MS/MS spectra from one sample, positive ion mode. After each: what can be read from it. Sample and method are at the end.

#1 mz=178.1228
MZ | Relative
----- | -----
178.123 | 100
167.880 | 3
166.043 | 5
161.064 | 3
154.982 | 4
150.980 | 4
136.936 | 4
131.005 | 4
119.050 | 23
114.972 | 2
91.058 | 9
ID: Precursor loses C3H9N to 119.050. Composition C11H16NO+; not identified further. RT 2.2 min.

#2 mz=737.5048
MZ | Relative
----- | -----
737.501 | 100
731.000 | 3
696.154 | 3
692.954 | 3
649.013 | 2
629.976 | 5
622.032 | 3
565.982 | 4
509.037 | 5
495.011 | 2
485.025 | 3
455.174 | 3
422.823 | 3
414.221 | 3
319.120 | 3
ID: Ion formula probably C36H74NaO13+. Another ion of the same compound would help confirm this. RT 5.4 min.

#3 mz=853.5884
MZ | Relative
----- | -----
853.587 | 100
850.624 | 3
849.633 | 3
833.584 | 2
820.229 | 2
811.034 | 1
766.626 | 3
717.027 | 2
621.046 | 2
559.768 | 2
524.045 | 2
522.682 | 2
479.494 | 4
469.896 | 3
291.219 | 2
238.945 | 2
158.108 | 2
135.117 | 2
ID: Ion formula probably C42H86NaO15+. Another ion of the same compound would help confirm this. RT 6.0 min.

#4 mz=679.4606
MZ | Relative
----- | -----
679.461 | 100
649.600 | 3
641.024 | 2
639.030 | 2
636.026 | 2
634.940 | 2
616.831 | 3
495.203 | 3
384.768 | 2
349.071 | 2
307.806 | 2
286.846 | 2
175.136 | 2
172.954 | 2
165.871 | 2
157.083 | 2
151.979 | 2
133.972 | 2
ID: Ion formula probably C33H68NaO12+. Another ion of the same compound would help confirm this. RT 5.2 min.

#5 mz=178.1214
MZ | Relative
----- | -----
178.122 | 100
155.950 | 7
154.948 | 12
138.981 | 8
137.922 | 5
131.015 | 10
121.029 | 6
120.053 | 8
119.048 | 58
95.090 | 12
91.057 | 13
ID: Precursor loses C3H9N to 119.048. Composition C11H16NO+; not identified further. This scan alone may not settle the call. RT 5.1 min.

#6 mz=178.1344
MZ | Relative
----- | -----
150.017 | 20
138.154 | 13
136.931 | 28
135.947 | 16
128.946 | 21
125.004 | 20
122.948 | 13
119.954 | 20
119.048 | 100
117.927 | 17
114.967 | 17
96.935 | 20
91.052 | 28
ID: Ion formula probably C10H16N3+. This scan alone may not settle the call. RT 1.8 min.

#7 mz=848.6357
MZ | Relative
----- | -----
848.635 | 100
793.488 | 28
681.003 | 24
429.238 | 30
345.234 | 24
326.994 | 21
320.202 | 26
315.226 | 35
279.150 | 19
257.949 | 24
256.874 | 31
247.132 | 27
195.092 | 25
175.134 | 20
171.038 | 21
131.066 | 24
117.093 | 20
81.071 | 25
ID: Ion formula probably C42H90NO15+. This scan alone may not settle the call. RT 6.0 min.

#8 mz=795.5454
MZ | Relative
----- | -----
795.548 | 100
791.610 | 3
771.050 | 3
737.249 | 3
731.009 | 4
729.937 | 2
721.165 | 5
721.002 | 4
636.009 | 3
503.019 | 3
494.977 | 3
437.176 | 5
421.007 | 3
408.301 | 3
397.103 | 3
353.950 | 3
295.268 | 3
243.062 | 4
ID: Ion formula probably C39H80NaO14+. Another ion of the same compound would help confirm this. RT 5.7 min.

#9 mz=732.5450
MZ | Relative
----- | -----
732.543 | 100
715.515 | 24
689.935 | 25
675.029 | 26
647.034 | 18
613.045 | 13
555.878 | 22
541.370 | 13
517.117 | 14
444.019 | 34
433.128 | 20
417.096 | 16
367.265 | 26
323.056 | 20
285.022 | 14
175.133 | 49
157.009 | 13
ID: Precursor loses NH3 to 715.515. Ion formula probably C36H78NO13+. This scan alone may not settle the call. RT 5.5 min.

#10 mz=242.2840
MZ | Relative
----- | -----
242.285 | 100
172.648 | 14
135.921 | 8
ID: Ion formula probably C16H36N+. This scan alone may not settle the call. RT 6.1 min.

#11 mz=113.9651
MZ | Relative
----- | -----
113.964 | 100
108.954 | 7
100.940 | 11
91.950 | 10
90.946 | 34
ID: Reads as iron adduct ion (FeC2H4NO+). RT 2.2 min.

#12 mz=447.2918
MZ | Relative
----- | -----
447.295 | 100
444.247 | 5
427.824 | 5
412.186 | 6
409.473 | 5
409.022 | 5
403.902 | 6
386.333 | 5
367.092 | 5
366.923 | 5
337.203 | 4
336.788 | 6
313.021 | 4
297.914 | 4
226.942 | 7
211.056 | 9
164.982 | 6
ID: Ion formula probably C21H44NaO8+. Another ion of the same compound would help confirm this. RT 3.9 min.

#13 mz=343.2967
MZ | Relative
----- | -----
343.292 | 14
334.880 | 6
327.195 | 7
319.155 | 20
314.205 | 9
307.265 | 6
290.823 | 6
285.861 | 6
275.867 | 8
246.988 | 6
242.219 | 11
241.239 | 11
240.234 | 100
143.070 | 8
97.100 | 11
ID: Ion formula probably C19H39N2O3+. RT 4.6 min.

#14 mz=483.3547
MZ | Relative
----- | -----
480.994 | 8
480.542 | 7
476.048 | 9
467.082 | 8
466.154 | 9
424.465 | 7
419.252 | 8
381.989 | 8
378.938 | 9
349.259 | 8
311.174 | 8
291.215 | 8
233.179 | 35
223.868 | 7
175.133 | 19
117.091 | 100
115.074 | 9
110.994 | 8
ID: Likely PPG (8), CC(O)COC(C)COC(C)COC(C)COC(C)COC(C)COC(C)COC(C)CO (C24H50O9, [M+H]+). Class: Organooxygen compounds. RT 4.3 min.
Structure candidates for C24H50O9 [M+H]+, most likely first: 0.82 PPG (8), CC(O)COC(C)COC(C)COC(C)COC(C)COC(C)COC(C)COC(C)CO; 0.18 other

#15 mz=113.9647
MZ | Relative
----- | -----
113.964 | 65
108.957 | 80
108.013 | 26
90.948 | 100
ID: Reads as inorganic or metal-containing ion. RT 5.3 min.

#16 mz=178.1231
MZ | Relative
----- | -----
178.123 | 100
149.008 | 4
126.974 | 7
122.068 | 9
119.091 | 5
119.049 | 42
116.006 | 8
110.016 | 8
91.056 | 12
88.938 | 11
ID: Precursor loses C3H9N to 119.049. Composition C11H16NO+; not identified further. RT 3.5 min.

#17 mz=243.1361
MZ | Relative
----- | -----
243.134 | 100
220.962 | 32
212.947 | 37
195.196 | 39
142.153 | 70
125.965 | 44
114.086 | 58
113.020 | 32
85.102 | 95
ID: Ion formula probably C14H20NaO2+. This scan alone may not settle the call. RT 5.6 min.

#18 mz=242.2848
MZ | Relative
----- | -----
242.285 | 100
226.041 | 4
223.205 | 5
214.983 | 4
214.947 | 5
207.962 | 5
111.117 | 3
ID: Ion formula probably C16H36N+. RT 5.6 min.

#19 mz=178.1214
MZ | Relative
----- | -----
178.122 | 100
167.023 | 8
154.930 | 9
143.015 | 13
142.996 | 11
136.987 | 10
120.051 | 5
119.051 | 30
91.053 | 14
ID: Composition C11H16NO+; not identified further. This scan alone may not settle the call. RT 4.2 min.

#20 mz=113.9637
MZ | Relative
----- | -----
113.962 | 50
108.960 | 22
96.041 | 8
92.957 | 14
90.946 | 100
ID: Reads as iron adduct ion (FeC2H4NO+). This scan alone may not settle the call. RT 2.3 min.

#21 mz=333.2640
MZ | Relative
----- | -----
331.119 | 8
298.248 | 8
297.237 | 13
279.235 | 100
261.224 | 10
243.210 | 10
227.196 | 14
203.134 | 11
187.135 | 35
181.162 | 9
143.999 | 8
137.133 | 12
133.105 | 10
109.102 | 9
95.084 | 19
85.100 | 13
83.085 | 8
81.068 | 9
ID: Ion formula probably C18H37O5+. RT 4.7 min.

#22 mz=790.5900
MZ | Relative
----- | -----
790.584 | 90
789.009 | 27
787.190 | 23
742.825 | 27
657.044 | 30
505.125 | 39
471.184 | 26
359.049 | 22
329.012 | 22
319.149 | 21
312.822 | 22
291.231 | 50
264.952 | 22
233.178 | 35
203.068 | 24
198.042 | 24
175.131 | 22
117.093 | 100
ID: Ion formula probably C39H84NO14+. This scan alone may not settle the call. Some main peaks are unassigned, so the spectrum may be mixed. RT 5.7 min.

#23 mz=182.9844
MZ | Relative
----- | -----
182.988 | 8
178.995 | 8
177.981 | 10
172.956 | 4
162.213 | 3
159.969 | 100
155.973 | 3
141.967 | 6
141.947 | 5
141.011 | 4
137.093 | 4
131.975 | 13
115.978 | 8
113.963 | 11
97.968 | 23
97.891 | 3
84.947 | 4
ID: Reads as inorganic or metal-containing ion. RT 0.6 min.

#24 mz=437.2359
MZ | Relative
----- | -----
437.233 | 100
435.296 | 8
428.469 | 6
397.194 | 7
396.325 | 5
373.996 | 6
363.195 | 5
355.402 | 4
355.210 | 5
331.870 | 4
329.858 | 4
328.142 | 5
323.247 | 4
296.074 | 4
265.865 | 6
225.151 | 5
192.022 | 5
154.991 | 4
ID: Composition C18H38NaO10+; not identified further. Another ion of the same compound would help confirm this. RT 2.5 min.

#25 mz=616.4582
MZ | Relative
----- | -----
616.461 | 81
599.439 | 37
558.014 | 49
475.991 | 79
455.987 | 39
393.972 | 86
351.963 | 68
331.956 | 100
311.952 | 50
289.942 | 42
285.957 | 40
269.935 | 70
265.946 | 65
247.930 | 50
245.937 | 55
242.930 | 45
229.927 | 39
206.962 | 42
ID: Ion formula probably C30H66NO11+. This scan alone may not settle the call. Some main peaks are unassigned, so the spectrum may be mixed. RT 4.9 min.

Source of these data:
Acquired on: maXis
Study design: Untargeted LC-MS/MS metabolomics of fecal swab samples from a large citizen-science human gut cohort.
Sample metadata: run type: blank
Data set: AmericanGut3K dataset
Tags: Fecal
Repository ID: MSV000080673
